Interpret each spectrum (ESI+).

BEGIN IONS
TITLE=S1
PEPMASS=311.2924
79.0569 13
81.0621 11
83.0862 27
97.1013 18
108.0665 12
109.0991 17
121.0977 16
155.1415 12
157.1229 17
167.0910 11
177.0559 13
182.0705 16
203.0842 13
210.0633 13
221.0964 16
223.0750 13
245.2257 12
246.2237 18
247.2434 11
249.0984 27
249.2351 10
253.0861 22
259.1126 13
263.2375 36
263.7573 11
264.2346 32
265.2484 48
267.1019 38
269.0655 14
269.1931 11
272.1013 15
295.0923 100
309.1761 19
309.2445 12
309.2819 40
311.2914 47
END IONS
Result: Best ion formula, uncertain: C20H39O2+. Some main peaks are unassigned, so the spectrum may be mixed. Observed at 3.4 min.

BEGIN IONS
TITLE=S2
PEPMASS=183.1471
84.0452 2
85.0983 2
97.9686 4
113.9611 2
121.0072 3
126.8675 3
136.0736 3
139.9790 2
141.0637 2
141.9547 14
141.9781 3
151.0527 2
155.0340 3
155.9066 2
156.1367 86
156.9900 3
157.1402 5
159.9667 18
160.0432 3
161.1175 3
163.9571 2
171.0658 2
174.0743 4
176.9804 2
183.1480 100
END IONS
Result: Likely formula C10H18N2O ([M+H]+, ion C10H19N2O+). This scan alone may not settle the call. Observed at 3.5 min.
Peaks:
- 156.1367 C9H18NO+
- 183.1480 C10H19N2O+ (precursor)

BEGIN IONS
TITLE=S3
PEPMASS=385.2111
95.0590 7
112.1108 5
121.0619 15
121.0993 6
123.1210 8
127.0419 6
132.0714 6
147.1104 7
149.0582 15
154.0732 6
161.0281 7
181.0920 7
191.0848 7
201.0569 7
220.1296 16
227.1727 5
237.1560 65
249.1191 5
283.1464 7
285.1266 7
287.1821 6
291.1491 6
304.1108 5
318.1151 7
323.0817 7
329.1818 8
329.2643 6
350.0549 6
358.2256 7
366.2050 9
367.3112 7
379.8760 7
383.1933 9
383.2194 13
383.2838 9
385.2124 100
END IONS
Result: Best ion formula, uncertain: C22H29N2O4+. Observed at 3.6 min.
Peaks:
- 95.0590 C5H7N2+
- 112.1108 C7H14N+
- 121.0993 C9H13+
- 147.1104 C6H15N2O2+
- 149.0582 C9H9O2+
- 191.0848 C15H11+
- 220.1296 C13H18NO2+
- 227.1727 C12H23N2O2+
- 237.1560 C13H21N2O2+
- 249.1191 C13H17N2O3+
- 285.1266 C21H17O+
- 291.1491 C19H19N2O+
- 329.1818 C19H25N2O3+
- 385.2124 C22H29N2O4+ (precursor)

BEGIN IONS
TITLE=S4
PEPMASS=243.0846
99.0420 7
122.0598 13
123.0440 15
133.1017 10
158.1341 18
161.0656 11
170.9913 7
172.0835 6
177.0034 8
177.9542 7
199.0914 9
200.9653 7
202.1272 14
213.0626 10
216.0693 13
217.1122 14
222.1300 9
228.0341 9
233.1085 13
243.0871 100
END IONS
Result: Composition C12H11N4O2+; not identified further. This scan alone may not settle the call. Observed at 3.2 min.

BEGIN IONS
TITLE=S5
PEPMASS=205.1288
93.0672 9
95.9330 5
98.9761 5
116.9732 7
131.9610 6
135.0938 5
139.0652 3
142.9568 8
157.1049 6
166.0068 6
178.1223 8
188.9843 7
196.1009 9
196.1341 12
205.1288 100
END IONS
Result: Best ion formula, uncertain: C10H18N2NaO+. This scan alone may not settle the call. Observed at 3.5 min.

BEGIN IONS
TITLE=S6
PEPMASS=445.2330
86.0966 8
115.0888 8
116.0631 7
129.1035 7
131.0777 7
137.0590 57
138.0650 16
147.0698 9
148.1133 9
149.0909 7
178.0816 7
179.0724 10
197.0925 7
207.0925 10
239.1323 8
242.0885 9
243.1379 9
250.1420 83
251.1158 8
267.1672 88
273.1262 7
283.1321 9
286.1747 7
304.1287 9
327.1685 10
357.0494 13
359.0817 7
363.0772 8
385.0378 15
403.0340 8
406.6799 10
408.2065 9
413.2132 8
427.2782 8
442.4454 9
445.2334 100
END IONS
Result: [M+H]+ of C24H32N2O6; best candidate, uncertain: JBIR-94, COc1cc(CCC(=O)NCCCCNC(=O)CCc2ccc(O)c(OC)c2)ccc1O. This scan alone may not settle the call. Observed at 3.5 min.
Peaks:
- 86.0966 C5H12N+
- 137.0590 C8H9O2+
- 149.0909 C5H13N2O3+
- 197.0925 C14H13O+
- 243.1379 C16H19O2+
- 250.1420 C14H20NO3+
- 251.1158 C16H15N2O+
- 267.1672 C14H23N2O3+
- 283.1321 C18H19O3+
- 327.1685 C19H23N2O3+
- 445.2334 C24H33N2O6+ (precursor)
Chance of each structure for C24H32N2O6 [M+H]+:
- JBIR-94, COc1cc(CCC(=O)NCCCCNC(=O)CCc2ccc(O)c(OC)c2)ccc1O, p=0.55
- COc1ccc(CCC(=O)NCCCCNC(=O)CCc2ccc(OC)c(O)c2)cc1O (in silico), p=0.03
- not listed, p=0.42

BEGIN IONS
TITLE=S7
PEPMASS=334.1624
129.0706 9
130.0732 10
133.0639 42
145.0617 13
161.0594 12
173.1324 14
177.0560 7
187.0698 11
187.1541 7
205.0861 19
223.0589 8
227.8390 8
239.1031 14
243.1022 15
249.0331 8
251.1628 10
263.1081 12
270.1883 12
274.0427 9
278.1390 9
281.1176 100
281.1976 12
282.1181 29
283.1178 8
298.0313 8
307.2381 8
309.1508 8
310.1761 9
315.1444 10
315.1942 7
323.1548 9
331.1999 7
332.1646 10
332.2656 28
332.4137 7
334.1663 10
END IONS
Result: Best ion formula, uncertain: C18H24NO5+. Observed at 3.3 min.
Peaks:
- 133.0639 C9H9O+
- 161.0594 C10H9O2+
- 173.1324 C13H17+
- 223.0589 C11H11O5+
- 239.1031 C16H15O2+
- 251.1628 C15H23O3+
- 278.1390 C15H20NO4+
- 281.1176 C18H17O3+

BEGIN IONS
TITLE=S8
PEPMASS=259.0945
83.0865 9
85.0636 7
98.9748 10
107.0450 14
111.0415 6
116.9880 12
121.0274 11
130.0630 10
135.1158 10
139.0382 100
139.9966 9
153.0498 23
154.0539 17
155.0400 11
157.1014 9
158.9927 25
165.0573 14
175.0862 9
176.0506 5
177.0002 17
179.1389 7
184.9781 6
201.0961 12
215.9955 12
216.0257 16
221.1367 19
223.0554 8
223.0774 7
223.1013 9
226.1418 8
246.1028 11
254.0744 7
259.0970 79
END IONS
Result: Best ion formula, uncertain: C15H15O4+. This scan alone may not settle the call. Observed at 3.5 min.

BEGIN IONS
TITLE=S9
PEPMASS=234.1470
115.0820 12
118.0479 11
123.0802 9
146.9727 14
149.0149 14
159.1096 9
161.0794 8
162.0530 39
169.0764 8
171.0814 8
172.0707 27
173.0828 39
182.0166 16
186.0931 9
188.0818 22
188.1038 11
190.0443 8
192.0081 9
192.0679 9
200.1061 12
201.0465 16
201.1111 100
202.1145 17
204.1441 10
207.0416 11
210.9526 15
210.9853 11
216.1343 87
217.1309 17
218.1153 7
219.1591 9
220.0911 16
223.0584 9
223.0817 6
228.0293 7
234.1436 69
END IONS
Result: Ranked ion formulas (unconfirmed): C14H20NO2+ 0.92. If right, neutral C14H19NO2, [M+H]+. If C14H20NO2+: assigned ions: 218.1153 C13H16NO2+, 216.1343 C14H18NO+, 200.1061 C13H14NO+, 188.1038 C12H14NO+, 162.0530 C9H8NO2+, 123.0802 C8H11O+. Mass differences fit H2O to 216.1343, C2H6O to 188.1038. Observed at 3.2 min.

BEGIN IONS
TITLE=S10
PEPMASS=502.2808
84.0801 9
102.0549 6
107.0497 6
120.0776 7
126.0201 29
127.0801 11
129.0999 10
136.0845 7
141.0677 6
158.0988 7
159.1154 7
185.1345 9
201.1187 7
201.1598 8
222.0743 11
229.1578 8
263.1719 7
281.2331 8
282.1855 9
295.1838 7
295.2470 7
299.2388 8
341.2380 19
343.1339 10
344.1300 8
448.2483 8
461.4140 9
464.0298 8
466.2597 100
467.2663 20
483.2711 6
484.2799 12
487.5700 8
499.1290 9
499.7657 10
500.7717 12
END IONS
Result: Best ion formula, uncertain: C25H44NO7S+. This scan alone may not settle the call. Observed at 3.5 min.
Peaks:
- 84.0801 C5H10N+
- 102.0549 C4H8NO2+
- 107.0497 C7H7O+
- 126.0201 C2H8NO3S+
- 141.0677 C11H9+
- 158.0988 C8H16NS+
- 159.1154 C12H15+
- 185.1345 C11H21S+
- 222.0743 C11H12NO4+
- 282.1855 C16H28NOS+
- 299.2388 C18H35OS+
- 448.2483 C25H38NO4S+
- 466.2597 C25H40NO5S+
Chance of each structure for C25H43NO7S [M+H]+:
- CC(CC(=O)NCCS(=O)(=O)O)C1CCC2C3C(O)CC4CC(O)CCC4(C)C3CC(O)C12C, p=0.16
- CC12CCC(O)CC1CC(O)C1C2CC(O)C2(C)C(CCCC(=O)NCCS(=O)(=O)O)CCC12, p=0.05
- not listed, p=0.79

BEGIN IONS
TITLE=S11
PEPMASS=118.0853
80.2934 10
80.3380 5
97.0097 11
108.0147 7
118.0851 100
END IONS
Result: Best ion formula, uncertain: C5H12NO2+. This scan alone may not settle the call. Observed at 3.5 min.

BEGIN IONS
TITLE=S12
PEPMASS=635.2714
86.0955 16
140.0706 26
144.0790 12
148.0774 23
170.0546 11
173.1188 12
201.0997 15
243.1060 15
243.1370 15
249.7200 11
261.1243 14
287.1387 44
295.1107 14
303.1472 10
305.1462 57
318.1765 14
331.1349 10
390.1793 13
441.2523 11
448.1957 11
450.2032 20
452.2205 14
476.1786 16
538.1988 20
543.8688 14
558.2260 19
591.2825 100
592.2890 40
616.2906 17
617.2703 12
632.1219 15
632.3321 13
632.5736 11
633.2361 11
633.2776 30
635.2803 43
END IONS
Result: Best ion formula, uncertain: C33H39N4O9+. This scan alone may not settle the call. Observed at 3.5 min.
Peaks:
- 86.0955 C5H12N+
- 140.0706 C7H10NO2+
- 144.0790 C10H10N+
- 170.0546 C6H8N3O3+
- 201.0997 C12H13N2O+
- 243.1370 C16H19O2+
- 261.1243 C19H17O+
- 305.1462 C16H21N2O4+
- 318.1765 C17H24N3O3+
- 538.1988 C29H32NO9+

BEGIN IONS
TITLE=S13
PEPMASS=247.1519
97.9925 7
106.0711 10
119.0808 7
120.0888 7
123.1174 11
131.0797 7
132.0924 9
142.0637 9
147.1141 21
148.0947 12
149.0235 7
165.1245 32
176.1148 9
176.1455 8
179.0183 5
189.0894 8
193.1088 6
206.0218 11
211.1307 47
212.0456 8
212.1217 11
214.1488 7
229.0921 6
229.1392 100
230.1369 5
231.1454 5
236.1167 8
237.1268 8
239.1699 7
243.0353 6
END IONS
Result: Best ion formula, uncertain: C12H23O5+. This scan alone may not settle the call. Observed at 3.4 min.
Peaks:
- 123.1174 C9H15+
- 147.1141 C11H15+
- 165.1245 C11H17O+
- 211.1307 C12H19O3+
- 229.1392 C12H21O4+

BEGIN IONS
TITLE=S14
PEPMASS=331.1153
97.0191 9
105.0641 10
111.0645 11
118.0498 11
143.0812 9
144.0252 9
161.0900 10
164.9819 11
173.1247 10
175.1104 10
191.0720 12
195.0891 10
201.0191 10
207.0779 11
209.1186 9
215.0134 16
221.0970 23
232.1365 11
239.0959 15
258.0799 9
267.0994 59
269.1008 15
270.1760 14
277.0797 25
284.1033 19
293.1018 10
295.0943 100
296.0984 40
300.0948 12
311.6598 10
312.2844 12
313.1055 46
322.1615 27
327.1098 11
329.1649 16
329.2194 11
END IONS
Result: Best ion formula, uncertain: C18H19O6+. Observed at 3.5 min.

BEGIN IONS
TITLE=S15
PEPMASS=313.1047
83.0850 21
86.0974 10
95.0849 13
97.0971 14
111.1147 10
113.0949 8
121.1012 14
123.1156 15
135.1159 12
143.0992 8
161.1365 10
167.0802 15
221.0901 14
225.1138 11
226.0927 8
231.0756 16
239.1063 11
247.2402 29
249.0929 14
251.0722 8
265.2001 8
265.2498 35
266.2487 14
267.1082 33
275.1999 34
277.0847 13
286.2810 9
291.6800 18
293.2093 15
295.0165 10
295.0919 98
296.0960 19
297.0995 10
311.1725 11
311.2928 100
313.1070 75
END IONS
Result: Mass differences fit H2O to 295.0919, 2 H2O to 277.0847. Low-mass fragments fit 135.1159 C10H15+, 121.1012 C9H13+, 111.1147 C8H15+, 95.0849 C7H11+, 83.0850 C6H11+. Observed at 3.5 min.

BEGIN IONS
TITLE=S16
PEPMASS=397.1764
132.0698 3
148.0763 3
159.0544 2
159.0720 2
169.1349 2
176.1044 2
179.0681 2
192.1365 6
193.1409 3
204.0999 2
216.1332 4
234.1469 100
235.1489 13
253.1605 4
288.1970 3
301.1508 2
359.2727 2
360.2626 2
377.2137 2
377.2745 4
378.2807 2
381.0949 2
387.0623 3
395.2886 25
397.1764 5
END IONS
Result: Best ion formula, uncertain: C19H29N2O5S+. Observed at 3.4 min.
Peaks:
- 192.1365 C12H18NO+
- 234.1469 C14H20NO2+
- 397.1764 C19H29N2O5S+ (precursor)

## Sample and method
Species: Mus musculus
Instrument: maXis
Study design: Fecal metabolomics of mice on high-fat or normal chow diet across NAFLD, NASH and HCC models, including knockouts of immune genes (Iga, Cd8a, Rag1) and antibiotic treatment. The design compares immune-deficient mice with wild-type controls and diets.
Sample: antibiotics: none; method: reverse phase C18, ESI positive, maXis Impact HD; treatment: normal chow diet; extract: ethanol-water (9:1); genotype: wild type; health: NASH,lean, adenomas; material: feces; strain: C57Bl/6; time: 11 months
Study: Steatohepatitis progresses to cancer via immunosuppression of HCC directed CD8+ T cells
